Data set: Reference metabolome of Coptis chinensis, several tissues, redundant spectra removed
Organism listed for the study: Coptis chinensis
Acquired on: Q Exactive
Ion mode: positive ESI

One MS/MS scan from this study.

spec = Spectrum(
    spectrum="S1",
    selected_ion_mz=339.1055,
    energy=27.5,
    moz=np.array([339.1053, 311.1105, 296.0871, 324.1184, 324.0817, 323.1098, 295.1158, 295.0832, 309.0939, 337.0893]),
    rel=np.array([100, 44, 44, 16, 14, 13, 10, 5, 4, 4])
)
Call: Mass differences fit CO to 311.1105, CO2 to 295.1158.
